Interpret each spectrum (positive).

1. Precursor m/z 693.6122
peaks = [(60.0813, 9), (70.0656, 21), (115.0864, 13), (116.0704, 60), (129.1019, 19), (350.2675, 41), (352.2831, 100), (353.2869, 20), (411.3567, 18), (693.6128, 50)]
Fragments with one fitting formula: 129.1019 C6H13N2O+, 116.0704 C5H10NO2+, 115.0864 C5H11N2O+, 70.0656 C4H8N+, 60.0813 C3H10N+. Often a marker: 70.0656 (proline immonium); isomers are possible. Candidate ion formulas, none certain: C42H81N2O5+, score 0.37. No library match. Retention 16.8 min.

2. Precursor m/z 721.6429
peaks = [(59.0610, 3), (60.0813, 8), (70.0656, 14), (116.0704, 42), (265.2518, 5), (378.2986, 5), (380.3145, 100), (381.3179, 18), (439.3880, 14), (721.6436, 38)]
Candidate ion formulas, none certain: C44H85N2O5+, score 0.77. Under C44H85N2O5+: fragment formulas: 439.3880 C26H51N2O3+, 380.3145 C23H42NO3+, 378.2986 C23H40NO3+, 265.2518 C18H33O+, 116.0704 C5H10NO2+, 70.0656 C4H8N+, 60.0813 C3H10N+. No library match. Retention 17.0 min.

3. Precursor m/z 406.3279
peaks = [(68.9605, 6), (80.9482, 2), (98.1055, 3), (149.0186, 3), (360.3224, 100, "C22H43NNaO+ (CH2O2 lost)"), (361.3253, 21), (406.3283, 21, "C23H45NNaO3+ precursor")]
Best ion formula, uncertain: C23H45NNaO3+. This scan alone may not settle the call. Confidence 0.77. Retention 16.9 min.
Ranked candidates for C23H45NO3 [M+Na]+: Serinolamide A, CCCCCCCCCCCCCC=CCCC(=O)N(C)C(CO)COC (0.19) | 11-(dodecanoylamino)undecanoic acid, CCCCCCCCCCCC(=O)NCCCCCCCCCCC(=O)O (0.03) | not listed (0.78)

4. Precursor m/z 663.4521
peaks = [(55.0297, 6), (115.0865, 7), (136.0613, 37), (383.1391, 8, "C22H24O4P+"), (439.2020, 46, "C26H32O4P+"), (440.2053, 9), (495.2646, 100, "C30H40O4P+ (C12H24 lost)"), (496.2677, 23), (551.3271, 11, "C34H48O4P+ (C8H16 lost)"), (552.3324, 4)]
Likely Tris(2,4-di-tert-butylphenyl)phosphate, CC(C)(C)c1ccc(OP(=O)(Oc2ccc(C(C)(C)C)cc2C(C)(C)C)Oc2ccc(C(C)(C)C)cc2C(C)(C)C)c(C(C)(C)C)c1 (C42H63O4P, [M+H]+). Likely class: Organic phosphoric acids and derivatives. Confidence 0.79. Retention 16.8 min.
Ranked candidates for C42H63O4P [M+H]+: Tris(2,4-di-tert-butylphenyl)phosphate, CC(C)(C)c1ccc(OP(=O)(Oc2ccc(C(C)(C)C)cc2C(C)(C)C)Oc2ccc(C(C)(C)C)cc2C(C)(C)C)c(C(C)(C)C)c1 (0.79) | not listed (0.21)

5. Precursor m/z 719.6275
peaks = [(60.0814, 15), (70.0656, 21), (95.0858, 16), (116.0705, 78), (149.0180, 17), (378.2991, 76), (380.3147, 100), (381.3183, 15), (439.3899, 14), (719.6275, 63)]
Candidate ion formulas, none certain: C44H83N2O5+, score 0.50. Under C44H83N2O5+: main product ions: 439.3899 C26H51N2O3+, 380.3147 C23H42NO3+, 378.2991 C23H40NO3+, 116.0705 C5H10NO2+, 95.0858 C7H11+, 70.0656 C4H8N+, 60.0814 C3H10N+. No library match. Retention 16.9 min.

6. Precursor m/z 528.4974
peaks = [(57.0705, 76, "C4H9+"), (71.0860, 100, "C5H11+"), (80.9483, 33), (85.1015, 93, "C6H13+"), (101.0597, 45, "C5H9O2+"), (111.0438, 29, "C6H7O2+"), (129.0544, 85, "C6H9O3+"), (147.0647, 68, "C6H11O4+"), (149.0181, 81), (366.2985, 29)]
Best ion formula, uncertain: C32H66NO4+. Another ion of the same compound would help confirm this. Confidence 0.87. Retention 16.8 min.

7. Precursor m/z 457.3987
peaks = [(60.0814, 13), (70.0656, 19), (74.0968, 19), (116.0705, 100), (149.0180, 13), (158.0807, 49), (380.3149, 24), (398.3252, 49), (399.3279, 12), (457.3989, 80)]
Fragments with one fitting formula: 116.0705 C5H10NO2+, 74.0968 C4H12N+, 70.0656 C4H8N+, 60.0814 C3H10N+. Often a marker: 70.0656 (proline immonium); isomers are possible. Candidate ion formulas, none certain: C26H53N2O4+, score 0.50. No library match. Retention 16.9 min.

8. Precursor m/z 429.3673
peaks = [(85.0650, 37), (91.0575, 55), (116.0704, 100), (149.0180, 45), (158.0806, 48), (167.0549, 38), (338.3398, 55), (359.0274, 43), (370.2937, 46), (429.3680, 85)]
Fragments with one fitting formula: 116.0704 C5H10NO2+, 85.0650 C5H9O+. Formula: undetermined. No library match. Retention 17.0 min.

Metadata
Organism: Mus musculus
Acquired on: Q Exactive Plus
Sample: material: cells; strain: Neuro-2a; treatment: acetamiprid
Dataset: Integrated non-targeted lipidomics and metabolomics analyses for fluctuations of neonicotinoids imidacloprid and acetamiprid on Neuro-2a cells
